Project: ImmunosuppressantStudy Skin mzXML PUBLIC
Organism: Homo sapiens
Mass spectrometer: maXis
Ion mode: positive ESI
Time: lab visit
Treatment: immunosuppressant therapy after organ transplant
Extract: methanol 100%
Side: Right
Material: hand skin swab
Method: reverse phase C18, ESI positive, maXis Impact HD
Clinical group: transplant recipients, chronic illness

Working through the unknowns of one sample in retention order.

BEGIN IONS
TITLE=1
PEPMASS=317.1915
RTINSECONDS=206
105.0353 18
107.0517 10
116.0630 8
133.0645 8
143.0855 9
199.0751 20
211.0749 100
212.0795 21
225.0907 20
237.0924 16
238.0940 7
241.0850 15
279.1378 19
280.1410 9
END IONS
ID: Fragments with one fitting formula: 143.0855 C11H11+.

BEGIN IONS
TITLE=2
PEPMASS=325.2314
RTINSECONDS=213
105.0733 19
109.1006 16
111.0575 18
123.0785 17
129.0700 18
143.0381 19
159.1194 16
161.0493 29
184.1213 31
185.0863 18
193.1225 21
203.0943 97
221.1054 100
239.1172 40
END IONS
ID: Fragments with one fitting formula: 109.1006 C8H13+.

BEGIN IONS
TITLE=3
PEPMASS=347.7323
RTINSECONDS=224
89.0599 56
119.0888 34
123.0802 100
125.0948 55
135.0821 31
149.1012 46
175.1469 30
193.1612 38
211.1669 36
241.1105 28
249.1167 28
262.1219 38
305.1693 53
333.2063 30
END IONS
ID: Fragments with one fitting formula: 89.0599 C4H9O2+. Commonly read as 89.0599 (polyethylene glycol unit), though other structures fit.

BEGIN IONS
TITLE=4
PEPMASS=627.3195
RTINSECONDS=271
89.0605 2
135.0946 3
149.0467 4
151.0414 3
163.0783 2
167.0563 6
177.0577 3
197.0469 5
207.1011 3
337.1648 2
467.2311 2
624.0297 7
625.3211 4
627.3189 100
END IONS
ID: Fragments with one fitting formula: 89.0605 C4H9O2+. Commonly read as 89.0605 (polyethylene glycol unit), though other structures fit.

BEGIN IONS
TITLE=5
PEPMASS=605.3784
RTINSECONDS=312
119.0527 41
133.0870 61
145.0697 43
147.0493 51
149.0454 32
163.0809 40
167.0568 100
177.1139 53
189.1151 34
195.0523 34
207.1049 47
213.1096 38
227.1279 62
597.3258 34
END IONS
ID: Unassigned.

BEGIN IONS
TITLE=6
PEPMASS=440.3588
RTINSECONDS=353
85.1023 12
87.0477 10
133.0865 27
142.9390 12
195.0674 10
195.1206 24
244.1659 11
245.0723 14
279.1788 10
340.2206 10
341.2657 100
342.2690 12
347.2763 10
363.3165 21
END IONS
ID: Unknown.

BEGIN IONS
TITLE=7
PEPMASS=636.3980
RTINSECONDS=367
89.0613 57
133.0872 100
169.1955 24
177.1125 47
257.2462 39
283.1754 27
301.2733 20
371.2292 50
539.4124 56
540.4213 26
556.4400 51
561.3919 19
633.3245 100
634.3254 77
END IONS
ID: Best ion formula, uncertain: C28H62NO12S+.

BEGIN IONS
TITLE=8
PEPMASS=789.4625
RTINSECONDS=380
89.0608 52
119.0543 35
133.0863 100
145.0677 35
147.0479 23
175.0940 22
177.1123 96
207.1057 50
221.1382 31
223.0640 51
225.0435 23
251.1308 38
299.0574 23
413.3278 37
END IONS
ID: Unassigned.

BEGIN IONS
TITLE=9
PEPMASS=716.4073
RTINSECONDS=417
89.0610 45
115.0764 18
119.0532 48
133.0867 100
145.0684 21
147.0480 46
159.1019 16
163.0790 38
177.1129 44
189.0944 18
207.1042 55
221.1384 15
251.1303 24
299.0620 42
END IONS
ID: Fragments with one fitting formula: 115.0764 C6H11O2+.

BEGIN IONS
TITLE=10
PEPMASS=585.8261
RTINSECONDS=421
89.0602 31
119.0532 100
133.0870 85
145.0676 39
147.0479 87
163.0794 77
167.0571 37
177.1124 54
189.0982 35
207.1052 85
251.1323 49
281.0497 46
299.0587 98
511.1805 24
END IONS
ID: Fragments with one fitting formula: 89.0602 C4H9O2+. Commonly read as 89.0602 (polyethylene glycol unit), though other structures fit.

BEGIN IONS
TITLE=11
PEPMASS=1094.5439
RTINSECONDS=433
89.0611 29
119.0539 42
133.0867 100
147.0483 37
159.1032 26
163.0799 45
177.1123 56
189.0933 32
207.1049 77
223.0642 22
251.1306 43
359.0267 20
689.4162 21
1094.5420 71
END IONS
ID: Unassigned.

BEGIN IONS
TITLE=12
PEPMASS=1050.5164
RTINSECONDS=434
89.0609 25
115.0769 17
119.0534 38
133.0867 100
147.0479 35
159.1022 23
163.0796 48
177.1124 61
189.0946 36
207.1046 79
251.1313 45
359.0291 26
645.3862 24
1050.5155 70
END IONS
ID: No confident match or formula.

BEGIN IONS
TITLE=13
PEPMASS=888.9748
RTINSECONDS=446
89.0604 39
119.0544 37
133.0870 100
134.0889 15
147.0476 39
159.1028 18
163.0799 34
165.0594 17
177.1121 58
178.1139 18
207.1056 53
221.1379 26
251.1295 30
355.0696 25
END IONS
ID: Fragments with one fitting formula: 89.0604 C4H9O2+. Commonly read as 89.0604 (polyethylene glycol unit), though other structures fit.

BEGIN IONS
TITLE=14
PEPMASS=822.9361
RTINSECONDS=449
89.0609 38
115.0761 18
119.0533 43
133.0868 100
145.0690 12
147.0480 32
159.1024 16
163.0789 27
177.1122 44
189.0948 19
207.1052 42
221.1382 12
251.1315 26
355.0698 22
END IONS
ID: Fragments with one fitting formula: 115.0761 C6H11O2+.

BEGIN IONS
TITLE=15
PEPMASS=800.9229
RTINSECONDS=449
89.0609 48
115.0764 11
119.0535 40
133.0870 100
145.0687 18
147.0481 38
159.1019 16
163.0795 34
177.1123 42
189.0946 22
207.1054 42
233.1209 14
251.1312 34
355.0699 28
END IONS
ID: Fragments with one fitting formula: 115.0764 C6H11O2+.

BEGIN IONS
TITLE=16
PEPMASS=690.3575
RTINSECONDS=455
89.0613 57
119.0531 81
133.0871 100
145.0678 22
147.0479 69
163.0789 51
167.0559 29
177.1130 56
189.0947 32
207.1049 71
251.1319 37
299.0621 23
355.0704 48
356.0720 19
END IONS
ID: Not annotated.

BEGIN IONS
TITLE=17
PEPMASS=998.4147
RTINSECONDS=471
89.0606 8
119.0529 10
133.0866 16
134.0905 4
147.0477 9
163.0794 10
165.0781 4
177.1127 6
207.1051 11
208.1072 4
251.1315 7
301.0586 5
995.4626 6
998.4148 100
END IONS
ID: Fragments with one fitting formula: 89.0606 C4H9O2+. Commonly read as 89.0606 (polyethylene glycol unit), though other structures fit.

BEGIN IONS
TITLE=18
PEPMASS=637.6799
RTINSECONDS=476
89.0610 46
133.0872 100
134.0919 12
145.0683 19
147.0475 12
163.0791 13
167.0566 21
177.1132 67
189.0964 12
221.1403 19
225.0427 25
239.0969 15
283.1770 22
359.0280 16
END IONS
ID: Not annotated.

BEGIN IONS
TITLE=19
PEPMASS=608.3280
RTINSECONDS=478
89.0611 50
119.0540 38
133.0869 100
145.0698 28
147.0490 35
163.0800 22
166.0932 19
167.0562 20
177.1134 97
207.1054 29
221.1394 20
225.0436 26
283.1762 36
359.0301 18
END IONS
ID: Best ion formula, uncertain: C28H50NO13+.

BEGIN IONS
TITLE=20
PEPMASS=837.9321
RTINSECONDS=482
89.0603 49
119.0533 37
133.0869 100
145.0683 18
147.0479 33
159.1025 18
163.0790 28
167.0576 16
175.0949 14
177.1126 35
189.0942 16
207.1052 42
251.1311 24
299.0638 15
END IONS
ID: Fragments with one fitting formula: 89.0603 C4H9O2+. Commonly read as 89.0603 (polyethylene glycol unit), though other structures fit.

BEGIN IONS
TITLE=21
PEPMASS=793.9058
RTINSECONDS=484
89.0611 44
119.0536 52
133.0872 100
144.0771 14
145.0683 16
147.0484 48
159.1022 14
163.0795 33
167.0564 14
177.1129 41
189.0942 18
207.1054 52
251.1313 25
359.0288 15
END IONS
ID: Unassigned.

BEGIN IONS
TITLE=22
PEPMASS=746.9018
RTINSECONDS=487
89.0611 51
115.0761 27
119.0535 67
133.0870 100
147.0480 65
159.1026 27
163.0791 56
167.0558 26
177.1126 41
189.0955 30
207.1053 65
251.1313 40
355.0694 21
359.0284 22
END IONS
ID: Fragments with one fitting formula: 115.0761 C6H11O2+.

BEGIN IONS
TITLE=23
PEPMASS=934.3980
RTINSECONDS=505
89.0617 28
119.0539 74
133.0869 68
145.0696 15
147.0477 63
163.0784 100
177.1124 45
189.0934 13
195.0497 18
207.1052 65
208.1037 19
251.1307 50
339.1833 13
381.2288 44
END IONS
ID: No confident match or formula.

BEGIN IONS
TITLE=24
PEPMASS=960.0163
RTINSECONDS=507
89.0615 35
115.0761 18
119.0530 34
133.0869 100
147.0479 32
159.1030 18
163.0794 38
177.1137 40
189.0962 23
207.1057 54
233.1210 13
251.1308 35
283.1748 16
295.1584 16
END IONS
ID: Fragments with one fitting formula: 115.0761 C6H11O2+.

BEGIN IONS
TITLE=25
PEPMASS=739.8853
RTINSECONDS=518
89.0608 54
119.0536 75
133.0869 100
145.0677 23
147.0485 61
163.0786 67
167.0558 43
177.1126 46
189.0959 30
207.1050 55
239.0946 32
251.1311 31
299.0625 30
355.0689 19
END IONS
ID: Unassigned.

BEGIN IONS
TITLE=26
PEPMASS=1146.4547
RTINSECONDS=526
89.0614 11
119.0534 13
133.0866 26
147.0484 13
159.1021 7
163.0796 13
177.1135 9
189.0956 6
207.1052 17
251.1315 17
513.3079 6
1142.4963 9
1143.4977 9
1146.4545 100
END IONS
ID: Not annotated.

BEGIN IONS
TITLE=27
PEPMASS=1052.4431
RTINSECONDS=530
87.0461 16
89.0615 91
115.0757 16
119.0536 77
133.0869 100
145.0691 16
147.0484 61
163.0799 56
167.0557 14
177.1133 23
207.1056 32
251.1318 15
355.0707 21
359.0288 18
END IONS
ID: Fragments with one fitting formula: 115.0757 C6H11O2+.

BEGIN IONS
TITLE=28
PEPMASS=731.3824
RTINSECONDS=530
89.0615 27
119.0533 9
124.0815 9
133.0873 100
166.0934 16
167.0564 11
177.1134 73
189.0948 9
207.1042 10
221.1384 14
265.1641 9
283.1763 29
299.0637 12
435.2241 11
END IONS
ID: No annotation.

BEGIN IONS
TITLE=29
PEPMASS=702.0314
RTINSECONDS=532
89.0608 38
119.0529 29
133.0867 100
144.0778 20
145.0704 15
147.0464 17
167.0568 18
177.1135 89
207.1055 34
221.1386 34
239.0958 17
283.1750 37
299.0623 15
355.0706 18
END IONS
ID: Fragments with one fitting formula: 89.0608 C4H9O2+. Commonly read as 89.0608 (polyethylene glycol unit), though other structures fit.
